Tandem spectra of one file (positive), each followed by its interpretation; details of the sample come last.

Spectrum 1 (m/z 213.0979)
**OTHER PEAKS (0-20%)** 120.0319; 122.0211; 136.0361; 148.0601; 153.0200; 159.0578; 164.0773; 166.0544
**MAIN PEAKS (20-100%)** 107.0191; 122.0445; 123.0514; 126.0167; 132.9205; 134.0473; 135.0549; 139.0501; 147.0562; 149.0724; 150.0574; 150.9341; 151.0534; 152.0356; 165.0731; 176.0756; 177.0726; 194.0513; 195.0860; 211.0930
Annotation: Mass differences fit H2O to 195.0860. Fragments with one fitting formula: 139.0501 C6H7N2O2+. Formula: undetermined. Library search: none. tR 69 s.

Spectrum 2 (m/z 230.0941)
**OTHER PEAKS (0-20%)** 154.0317; 172.0450; 182.0303; 201.0474; 214.0610; 216.0720
**MAIN PEAKS (20-100%)** 200.0437; 215.0690 [C11H9N3O2+•]; 230.0943 [C12H12N3O2+ (precursor)]
Annotation: Tentative composition C12H12N3O2+. tR 53 s.

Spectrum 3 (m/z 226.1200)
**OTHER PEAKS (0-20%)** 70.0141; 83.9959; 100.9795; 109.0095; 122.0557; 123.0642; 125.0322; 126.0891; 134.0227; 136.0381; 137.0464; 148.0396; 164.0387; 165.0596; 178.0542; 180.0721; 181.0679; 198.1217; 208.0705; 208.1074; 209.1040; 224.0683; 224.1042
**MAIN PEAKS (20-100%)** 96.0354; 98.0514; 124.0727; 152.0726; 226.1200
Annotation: Tentative composition C10H16N3O3+. Much of the strong signal is not assigned to this ion. tR 32 s.

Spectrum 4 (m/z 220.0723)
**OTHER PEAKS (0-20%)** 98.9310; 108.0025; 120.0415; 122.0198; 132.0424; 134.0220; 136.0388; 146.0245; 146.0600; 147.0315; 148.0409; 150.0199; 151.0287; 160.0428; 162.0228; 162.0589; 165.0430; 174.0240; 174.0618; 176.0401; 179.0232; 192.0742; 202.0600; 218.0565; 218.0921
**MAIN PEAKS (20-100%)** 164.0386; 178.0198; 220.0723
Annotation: Tentative composition C10H10N3O3+. This scan alone may not settle the call. tR 55 s.

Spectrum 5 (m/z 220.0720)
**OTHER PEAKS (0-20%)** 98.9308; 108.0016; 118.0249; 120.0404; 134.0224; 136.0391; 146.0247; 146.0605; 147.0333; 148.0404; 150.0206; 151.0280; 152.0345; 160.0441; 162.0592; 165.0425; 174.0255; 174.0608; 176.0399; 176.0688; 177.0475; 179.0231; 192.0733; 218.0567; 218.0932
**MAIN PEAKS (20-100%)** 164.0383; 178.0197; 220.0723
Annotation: Tentative composition C10H10N3O3+. This scan alone may not settle the call. Much of the strong signal is not assigned to this ion. tR 59 s.

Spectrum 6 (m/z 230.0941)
**OTHER PEAKS (0-20%)** 154.0308; 172.0447; 201.0471; 214.0609; 216.0723
**MAIN PEAKS (20-100%)** 200.0431; 215.0688 [C11H9N3O2+•]; 230.0943 [C12H12N3O2+ (precursor)]
Annotation: Tentative composition C12H12N3O2+. tR 52 s.

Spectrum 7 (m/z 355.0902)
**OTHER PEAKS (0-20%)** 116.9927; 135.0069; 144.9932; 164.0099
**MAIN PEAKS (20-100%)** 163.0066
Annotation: Ranked ion formulas (unconfirmed): C11H20N2O9P+ 0.10. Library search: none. tR 45 s.

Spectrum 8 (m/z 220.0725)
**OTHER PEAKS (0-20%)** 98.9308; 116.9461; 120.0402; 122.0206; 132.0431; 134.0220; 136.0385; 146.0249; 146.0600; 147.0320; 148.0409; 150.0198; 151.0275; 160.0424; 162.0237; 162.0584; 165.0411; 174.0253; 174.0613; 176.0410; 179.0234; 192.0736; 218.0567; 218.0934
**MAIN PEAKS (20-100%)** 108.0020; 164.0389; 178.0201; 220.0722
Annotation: Tentative composition C10H10N3O3+. This scan alone may not settle the call. Much of the strong signal is not assigned to this ion. tR 54 s.

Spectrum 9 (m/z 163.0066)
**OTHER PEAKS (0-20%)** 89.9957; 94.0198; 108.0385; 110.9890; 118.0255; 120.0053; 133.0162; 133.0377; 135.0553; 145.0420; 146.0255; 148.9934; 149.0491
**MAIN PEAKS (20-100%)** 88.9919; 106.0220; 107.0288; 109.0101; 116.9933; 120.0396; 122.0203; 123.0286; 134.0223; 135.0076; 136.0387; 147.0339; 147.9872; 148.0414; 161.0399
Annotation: Reads as metal adduct ion. tR 41 s.

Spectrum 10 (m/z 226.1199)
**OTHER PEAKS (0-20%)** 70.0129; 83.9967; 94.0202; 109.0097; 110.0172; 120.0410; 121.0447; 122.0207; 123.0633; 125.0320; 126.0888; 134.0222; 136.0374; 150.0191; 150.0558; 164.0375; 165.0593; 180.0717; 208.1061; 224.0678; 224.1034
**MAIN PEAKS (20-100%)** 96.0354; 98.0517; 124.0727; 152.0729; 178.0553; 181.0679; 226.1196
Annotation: Tentative composition C10H16N3O3+. Much of the strong signal is not assigned to this ion. tR 34 s.

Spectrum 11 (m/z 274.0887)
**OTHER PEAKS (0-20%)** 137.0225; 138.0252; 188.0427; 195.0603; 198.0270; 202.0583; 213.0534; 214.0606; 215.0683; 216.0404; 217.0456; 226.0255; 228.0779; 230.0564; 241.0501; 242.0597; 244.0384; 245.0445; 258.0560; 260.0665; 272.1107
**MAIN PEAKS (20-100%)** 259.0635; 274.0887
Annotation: Ranked ion formulas (unconfirmed): C18H12NO2+ 0.35. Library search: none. tR 43 s.

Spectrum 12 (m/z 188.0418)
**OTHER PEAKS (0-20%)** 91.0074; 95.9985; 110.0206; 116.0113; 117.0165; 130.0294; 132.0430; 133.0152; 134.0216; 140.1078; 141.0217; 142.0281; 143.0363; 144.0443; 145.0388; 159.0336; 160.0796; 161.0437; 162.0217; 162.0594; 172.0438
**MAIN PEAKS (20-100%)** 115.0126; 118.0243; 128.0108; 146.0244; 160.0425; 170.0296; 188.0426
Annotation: Mass differences fit H2O to 170.0296. Formula: undetermined. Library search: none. tR 54 s.

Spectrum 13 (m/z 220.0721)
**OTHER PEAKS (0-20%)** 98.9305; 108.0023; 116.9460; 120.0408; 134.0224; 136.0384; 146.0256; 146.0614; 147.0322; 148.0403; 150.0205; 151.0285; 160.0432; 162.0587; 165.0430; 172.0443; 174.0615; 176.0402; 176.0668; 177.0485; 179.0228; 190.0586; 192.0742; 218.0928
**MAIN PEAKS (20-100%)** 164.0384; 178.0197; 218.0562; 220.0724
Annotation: Tentative composition C10H10N3O3+. This scan alone may not settle the call. Much of the strong signal is not assigned to this ion. tR 61 s.

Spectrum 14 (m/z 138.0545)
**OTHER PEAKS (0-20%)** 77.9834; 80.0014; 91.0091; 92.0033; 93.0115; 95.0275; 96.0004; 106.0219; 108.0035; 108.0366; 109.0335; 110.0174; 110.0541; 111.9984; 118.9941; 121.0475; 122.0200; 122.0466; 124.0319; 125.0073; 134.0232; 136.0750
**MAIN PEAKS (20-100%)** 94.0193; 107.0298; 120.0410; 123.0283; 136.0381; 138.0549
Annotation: Tentative composition C7H8NO2+. Much of the strong signal is not assigned to this ion. tR 35 s.

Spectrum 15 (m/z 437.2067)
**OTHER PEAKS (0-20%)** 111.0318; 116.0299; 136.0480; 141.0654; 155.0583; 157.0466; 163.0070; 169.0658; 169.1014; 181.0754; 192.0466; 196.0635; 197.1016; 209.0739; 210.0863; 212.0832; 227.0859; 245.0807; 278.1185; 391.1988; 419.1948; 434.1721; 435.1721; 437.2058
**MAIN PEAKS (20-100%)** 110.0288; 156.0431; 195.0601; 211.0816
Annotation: Fragments with one fitting formula: 169.1014 C13H13+, 141.0654 C6H9N2O2+. Formula: undetermined. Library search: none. tR 58 s.

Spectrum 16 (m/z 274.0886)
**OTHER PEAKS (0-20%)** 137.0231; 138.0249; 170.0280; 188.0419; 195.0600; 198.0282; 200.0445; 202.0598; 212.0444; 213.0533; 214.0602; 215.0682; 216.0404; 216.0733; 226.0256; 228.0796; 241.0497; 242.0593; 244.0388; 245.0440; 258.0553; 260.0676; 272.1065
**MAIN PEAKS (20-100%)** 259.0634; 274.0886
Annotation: Ranked ion formulas (unconfirmed): C18H12NO2+ 0.40. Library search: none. tR 39 s.

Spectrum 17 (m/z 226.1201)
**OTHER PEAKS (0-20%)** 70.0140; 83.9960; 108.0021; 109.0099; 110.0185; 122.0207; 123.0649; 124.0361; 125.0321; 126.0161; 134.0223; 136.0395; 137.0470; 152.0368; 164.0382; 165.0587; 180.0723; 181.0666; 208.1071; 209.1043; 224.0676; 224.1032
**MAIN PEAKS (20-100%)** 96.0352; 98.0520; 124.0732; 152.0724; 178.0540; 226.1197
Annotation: Tentative composition C10H16N3O3+. Much of the strong signal is not assigned to this ion. tR 31 s.

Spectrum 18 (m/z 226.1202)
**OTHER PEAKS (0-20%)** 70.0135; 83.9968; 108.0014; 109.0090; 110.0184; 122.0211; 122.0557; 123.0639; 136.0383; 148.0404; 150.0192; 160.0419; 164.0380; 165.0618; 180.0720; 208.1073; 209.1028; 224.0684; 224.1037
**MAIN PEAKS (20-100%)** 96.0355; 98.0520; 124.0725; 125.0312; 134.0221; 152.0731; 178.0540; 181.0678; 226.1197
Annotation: Tentative composition C10H16N3O3+. Much of the strong signal is not assigned to this ion. tR 30 s.

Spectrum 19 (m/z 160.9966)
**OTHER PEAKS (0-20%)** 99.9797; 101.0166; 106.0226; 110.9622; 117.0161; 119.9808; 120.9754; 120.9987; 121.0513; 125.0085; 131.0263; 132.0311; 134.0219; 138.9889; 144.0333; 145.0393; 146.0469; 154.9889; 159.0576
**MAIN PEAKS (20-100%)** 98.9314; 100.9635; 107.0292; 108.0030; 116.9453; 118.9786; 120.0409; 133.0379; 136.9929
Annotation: Reads as inorganic or metal-containing ion. This scan alone may not settle the call. tR 24 s.

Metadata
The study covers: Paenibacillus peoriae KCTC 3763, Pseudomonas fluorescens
Instrument: impact HD
Extract: 50% methanol in water
Material: ground coffee culture extract
Time: day 0
Title: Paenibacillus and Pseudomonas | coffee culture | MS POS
